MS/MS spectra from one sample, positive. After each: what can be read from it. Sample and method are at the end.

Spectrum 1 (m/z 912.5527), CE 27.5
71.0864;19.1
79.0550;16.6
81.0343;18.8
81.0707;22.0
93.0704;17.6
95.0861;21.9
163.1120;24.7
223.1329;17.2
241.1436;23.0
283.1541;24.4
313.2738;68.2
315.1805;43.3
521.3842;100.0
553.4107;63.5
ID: C44H82NO18+; most likely C44H78O18 as [M+NH4]+. No structure assigned. (p = 0.81).
Fragment ions: 71.0864 = C5H11+; 79.0550 = C6H7+; 81.0343 = C5H5O+; 81.0707 = C6H9+; 93.0704 = C7H9+; 95.0861 = C7H11+; 163.1120 = C11H15O+; 223.1329 = C13H19O3+; 241.1436 = C13H21O4+; 283.1541 = C15H23O5+; 313.2738 = C19H37O3+; 315.1805 = C16H27O6+; 521.3842 = C31H53O6+; 553.4107 = C32H57O7+

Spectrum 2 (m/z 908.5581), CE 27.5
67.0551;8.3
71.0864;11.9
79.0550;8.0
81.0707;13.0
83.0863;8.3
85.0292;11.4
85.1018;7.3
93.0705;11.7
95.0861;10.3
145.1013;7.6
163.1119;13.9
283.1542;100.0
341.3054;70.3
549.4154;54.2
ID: C45H82NO17+; most likely C45H78O17 as [M+NH4]+. No structure assigned. (p = 0.77).
Fragment ions: 67.0551 = C5H7+; 71.0864 = C5H11+; 79.0550 = C6H7+; 81.0707 = C6H9+; 83.0863 = C6H11+; 85.0292 = C4H5O2+; 85.1018 = C6H13+; 93.0705 = C7H9+; 95.0861 = C7H11+; 145.1013 = C11H13+; 163.1119 = C11H15O+; 283.1542 = C15H23O5+; 341.3054 = C21H41O3+; 549.4154 = C33H57O6+

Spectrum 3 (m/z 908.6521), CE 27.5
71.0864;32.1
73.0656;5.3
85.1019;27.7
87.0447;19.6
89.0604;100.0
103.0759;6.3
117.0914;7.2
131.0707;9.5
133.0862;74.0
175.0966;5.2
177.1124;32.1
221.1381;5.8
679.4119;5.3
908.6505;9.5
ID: [M+NH4]+ of C44H90O17; a weak lead is CCCCCCCCCCCCOCCOCCOCCOCCOCCOCCOCCOCCOCCOCCOCCOCCOCCOCCOCCOCCO or something close to it. (p = 0.51).
Fragment ions: 71.0864 = C5H11+; 73.0656 = C4H9O+; 85.1019 = C6H13+; 87.0447 = C4H7O2+; 89.0604 = C4H9O2+; 103.0759 = C5H11O2+; 117.0914 = C6H13O2+; 131.0707 = C6H11O3+; 133.0862 = C6H13O3+; 175.0966 = C8H15O4+; 177.1124 = C8H17O4+; 221.1381 = C10H21O5+; 679.4119 = C30H63O16+; 908.6505 = C44H94NO17+ (precursor)
Structure candidates for C44H90O17 [M+NH4]+, most likely first: CCCCCCCCCCCCOCCOCCOCCOCCOCCOCCOCCOCCOCCOCCOCCOCCOCCOCCOCCOCCO, p=0.25; other, p=0.75

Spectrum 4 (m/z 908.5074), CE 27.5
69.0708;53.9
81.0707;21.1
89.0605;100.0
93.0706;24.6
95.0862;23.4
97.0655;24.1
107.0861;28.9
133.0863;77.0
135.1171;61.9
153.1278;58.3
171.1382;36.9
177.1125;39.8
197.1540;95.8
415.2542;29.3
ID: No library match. No confident formula. Small ions: 171.1382 C10H19O2+, 153.1278 C10H17O+, 135.1171 C10H15+, 133.0863 C6H13O3+, 107.0861 C8H11+, 97.0655 C6H9O+, 95.0862 C7H11+, 93.0706 C7H9+, 89.0605 C4H9O2+. Commonly read as 133.0863 (polyethylene glycol unit), 89.0605 (polyethylene glycol unit), though other structures fit.

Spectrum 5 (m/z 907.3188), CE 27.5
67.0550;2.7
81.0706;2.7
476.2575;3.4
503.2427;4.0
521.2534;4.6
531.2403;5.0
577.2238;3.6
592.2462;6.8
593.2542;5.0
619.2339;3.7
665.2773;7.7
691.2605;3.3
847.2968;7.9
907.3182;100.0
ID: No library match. No confident formula. Mass differences fit C2H4O2 to 847.2968. Small ions: 81.0706 C6H9+.

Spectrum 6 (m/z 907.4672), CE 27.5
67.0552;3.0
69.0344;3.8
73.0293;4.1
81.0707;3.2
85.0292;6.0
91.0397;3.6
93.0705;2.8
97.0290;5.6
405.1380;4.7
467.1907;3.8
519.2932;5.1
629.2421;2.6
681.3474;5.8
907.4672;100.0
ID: C45H72NaO17+; most likely C45H72O17 as [M+Na]+. No structure assigned. (p = 0.85).
Fragment ions: 67.0552 = C5H7+; 69.0344 = C4H5O+; 73.0293 = C3H5O2+; 81.0707 = C6H9+; 85.0292 = C4H5O2+; 91.0397 = C3H7O3+; 93.0705 = C7H9+; 97.0290 = C5H5O2+; 405.1380 = C15H26NaO11+; 519.2932 = C27H44NaO8+; 629.2421 = C27H42NaO15+; 907.4672 = C45H72NaO17+ (precursor)

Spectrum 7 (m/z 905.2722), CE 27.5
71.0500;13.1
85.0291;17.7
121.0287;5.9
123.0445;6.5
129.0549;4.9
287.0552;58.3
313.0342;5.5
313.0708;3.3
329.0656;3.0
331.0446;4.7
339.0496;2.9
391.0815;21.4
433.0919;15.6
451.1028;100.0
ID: Ion formula probably C42H49O22+. Likely class: Flavonoids. (p = 0.87).
Fragment ions: 71.0500 = C4H7O+; 85.0291 = C4H5O2+; 121.0287 = C7H5O2+; 123.0445 = C7H7O2+; 129.0549 = C6H9O3+; 287.0552 = C15H11O6+; 313.0342 = C16H9O7+; 331.0446 = C16H11O8+; 391.0815 = C22H15O7+; 433.0919 = C24H17O8+; 451.1028 = C24H19O9+

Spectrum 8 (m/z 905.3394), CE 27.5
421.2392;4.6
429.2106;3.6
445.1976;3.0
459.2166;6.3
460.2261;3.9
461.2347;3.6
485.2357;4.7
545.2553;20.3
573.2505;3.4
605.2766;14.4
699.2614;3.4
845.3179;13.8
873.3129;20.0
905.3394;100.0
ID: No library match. No confident formula. Mass differences fit CH4O to 873.3129, C2H4O2 to 845.3179.
